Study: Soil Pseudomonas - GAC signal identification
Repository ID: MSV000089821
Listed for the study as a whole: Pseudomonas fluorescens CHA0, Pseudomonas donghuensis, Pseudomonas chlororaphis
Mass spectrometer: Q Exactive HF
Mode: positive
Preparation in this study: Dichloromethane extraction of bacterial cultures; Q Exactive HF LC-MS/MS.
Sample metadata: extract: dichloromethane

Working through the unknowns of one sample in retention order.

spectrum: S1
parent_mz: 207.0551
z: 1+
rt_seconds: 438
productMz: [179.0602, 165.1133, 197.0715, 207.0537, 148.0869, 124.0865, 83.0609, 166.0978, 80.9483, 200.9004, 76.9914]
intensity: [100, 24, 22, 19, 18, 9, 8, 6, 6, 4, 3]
ann: ["C12H7N2+ (loss of CO)", null, null, "C13H7N2O+ (precursor)", null, null, null, null, null, null, null]
Assignment: [M+H-H2O]+ of C13H8N2O2, probably phenazine-1-carboxylic acid, O=C(O)c1cccc2nc3ccccc3nc12. Class: Diazanaphthalenes.
Candidates for C13H8N2O2 [M+H-H2O]+, with the chance of each: phenazine-1-carboxylic acid, O=C(O)c1cccc2nc3ccccc3nc12, p=0.87; phenazin-1-yl formate, O=COc1cccc2nc3ccccc3nc12, p=0.07; not listed, p=0.06

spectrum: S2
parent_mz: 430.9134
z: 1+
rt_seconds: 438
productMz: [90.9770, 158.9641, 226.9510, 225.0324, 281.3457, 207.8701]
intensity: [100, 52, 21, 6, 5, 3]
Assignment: Reads as salt cluster ion (C6H6O12Na7+).

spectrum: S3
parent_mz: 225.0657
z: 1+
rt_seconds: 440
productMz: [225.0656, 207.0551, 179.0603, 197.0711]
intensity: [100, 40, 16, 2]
ann: ["C13H9N2O2+ (precursor)", "C13H7N2O+ (loss of H2O)", "C12H7N2+ (loss of CH2O2)", "C12H9N2O+ (loss of CO)"]
Assignment: [M+H]+ of C13H8N2O2, probably phenazine-1-carboxylic acid, O=C(O)c1cccc2nc3ccccc3nc12. Class: Diazanaphthalenes.
Candidates for C13H8N2O2 [M+H]+, with the chance of each: phenazine-1-carboxylic acid, O=C(O)c1cccc2nc3ccccc3nc12, p=0.90; not listed, p=0.10

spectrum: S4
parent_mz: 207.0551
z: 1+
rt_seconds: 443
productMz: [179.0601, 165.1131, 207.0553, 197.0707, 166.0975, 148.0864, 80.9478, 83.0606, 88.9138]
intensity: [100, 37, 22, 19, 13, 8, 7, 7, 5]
ann: ["C12H7N2+ (loss of CO)", null, "C13H7N2O+ (precursor)", null, null, null, null, null, null]
Assignment: [M+H-H2O]+ of C13H8N2O2, probably phenazine-1-carboxylic acid, O=C(O)c1cccc2nc3ccccc3nc12. Class: Diazanaphthalenes.
Candidates for C13H8N2O2 [M+H-H2O]+, with the chance of each: phenazine-1-carboxylic acid, O=C(O)c1cccc2nc3ccccc3nc12, p=0.87; phenazin-1-yl formate, O=COc1cccc2nc3ccccc3nc12, p=0.07; not listed, p=0.06

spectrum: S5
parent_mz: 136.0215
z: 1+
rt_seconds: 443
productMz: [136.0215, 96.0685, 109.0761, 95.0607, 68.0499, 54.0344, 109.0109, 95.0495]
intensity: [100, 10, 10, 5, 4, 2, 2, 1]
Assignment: Best ion formula, uncertain: C7H6NS+.

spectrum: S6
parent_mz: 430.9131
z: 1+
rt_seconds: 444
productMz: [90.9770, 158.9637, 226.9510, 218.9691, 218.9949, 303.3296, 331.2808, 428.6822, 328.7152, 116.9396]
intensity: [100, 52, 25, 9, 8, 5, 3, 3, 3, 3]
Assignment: Reads as salt cluster ion (C6H6O12Na7+).

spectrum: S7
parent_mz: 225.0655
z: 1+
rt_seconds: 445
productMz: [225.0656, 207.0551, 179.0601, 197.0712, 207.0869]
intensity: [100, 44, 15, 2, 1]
ann: ["C13H9N2O2+ (precursor)", "C13H7N2O+ (loss of H2O)", "C12H7N2+ (loss of CH2O2)", "C12H9N2O+ (loss of CO)", null]
Assignment: [M+H]+ of C13H8N2O2, probably phenazine-1-carboxylic acid, O=C(O)c1cccc2nc3ccccc3nc12. Class: Diazanaphthalenes.
Candidates for C13H8N2O2 [M+H]+, with the chance of each: phenazine-1-carboxylic acid, O=C(O)c1cccc2nc3ccccc3nc12, p=0.90; not listed, p=0.10

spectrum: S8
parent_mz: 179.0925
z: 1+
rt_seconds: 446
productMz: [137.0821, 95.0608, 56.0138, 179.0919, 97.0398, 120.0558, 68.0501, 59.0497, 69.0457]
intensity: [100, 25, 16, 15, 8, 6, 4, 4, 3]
ann: ["C6H9N4+ (loss of C2H2O)", "C5H7N2+ (loss of C3H4N2O)", "C2H2NO+", "C8H11N4O+ (precursor)", "C4H5N2O+ (loss of C4H6N2)", "C6H6N3+ (loss of C2H5NO)", "C4H6N+", null, null]
Assignment: Likely formula C8H10N4O ([M+H]+, ion C8H11N4O+).

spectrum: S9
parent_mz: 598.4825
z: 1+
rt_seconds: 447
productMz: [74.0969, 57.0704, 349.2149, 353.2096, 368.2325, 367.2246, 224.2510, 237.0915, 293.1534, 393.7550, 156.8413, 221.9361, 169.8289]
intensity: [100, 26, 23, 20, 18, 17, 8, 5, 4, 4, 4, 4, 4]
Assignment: Low-mass fragments fit 74.0969 C4H12N+. Tentative formulas, best first: C38H64NO4+ 0.11. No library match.

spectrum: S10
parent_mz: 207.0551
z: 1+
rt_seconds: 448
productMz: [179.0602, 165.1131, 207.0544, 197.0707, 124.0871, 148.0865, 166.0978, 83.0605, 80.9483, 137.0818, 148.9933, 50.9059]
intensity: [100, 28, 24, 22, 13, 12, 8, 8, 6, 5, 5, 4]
ann: ["C12H7N2+ (loss of CO)", null, "C13H7N2O+ (precursor)", null, null, null, null, null, null, null, null, null]
Assignment: [M+H-H2O]+ of C13H8N2O2, probably phenazine-1-carboxylic acid, O=C(O)c1cccc2nc3ccccc3nc12. Class: Diazanaphthalenes.
Candidates for C13H8N2O2 [M+H-H2O]+, with the chance of each: phenazine-1-carboxylic acid, O=C(O)c1cccc2nc3ccccc3nc12, p=0.87; phenazin-1-yl formate, O=COc1cccc2nc3ccccc3nc12, p=0.07; not listed, p=0.06

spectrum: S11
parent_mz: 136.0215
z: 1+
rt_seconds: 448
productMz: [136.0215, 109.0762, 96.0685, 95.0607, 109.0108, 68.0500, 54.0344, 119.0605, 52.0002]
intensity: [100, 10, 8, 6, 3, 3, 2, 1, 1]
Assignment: Best ion formula, uncertain: C7H6NS+.

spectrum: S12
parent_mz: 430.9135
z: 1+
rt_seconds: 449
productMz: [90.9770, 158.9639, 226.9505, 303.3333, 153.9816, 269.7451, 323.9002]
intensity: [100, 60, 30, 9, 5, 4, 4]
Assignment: Reads as salt cluster ion (C6H6O12Na7+).

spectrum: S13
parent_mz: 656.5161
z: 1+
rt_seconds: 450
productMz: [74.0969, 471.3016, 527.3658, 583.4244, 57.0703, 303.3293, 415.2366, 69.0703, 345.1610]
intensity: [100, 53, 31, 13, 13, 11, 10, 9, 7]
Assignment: Low-mass fragments fit 74.0969 C4H12N+, 69.0703 C5H9+, 57.0703 C4H9+. Tentative formulas, best first: C41H71NO3P+ 0.16. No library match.

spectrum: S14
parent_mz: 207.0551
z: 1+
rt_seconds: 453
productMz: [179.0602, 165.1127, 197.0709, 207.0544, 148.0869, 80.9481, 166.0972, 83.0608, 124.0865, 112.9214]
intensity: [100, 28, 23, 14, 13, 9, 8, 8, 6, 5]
ann: ["C12H7N2+ (loss of CO)", null, null, "C13H7N2O+ (precursor)", null, null, null, null, null, null]
Assignment: [M+H-H2O]+ of C13H8N2O2, probably phenazine-1-carboxylic acid, O=C(O)c1cccc2nc3ccccc3nc12. Class: Diazanaphthalenes.
Candidates for C13H8N2O2 [M+H-H2O]+, with the chance of each: phenazine-1-carboxylic acid, O=C(O)c1cccc2nc3ccccc3nc12, p=0.87; phenazin-1-yl formate, O=COc1cccc2nc3ccccc3nc12, p=0.07; not listed, p=0.06

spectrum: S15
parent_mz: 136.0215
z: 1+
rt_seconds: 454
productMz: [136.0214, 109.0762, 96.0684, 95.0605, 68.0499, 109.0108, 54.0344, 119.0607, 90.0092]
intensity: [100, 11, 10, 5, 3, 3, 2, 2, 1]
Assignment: Best ion formula, uncertain: C7H6NS+.

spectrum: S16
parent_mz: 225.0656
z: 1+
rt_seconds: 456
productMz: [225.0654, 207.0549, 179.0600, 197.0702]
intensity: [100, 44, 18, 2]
ann: ["C13H9N2O2+ (precursor)", "C13H7N2O+ (loss of H2O)", "C12H7N2+ (loss of CH2O2)", "C12H9N2O+ (loss of CO)"]
Assignment: [M+H]+ of C13H8N2O2, probably phenazine-1-carboxylic acid, O=C(O)c1cccc2nc3ccccc3nc12. Class: Diazanaphthalenes.
Candidates for C13H8N2O2 [M+H]+, with the chance of each: phenazine-1-carboxylic acid, O=C(O)c1cccc2nc3ccccc3nc12, p=0.90; not listed, p=0.10
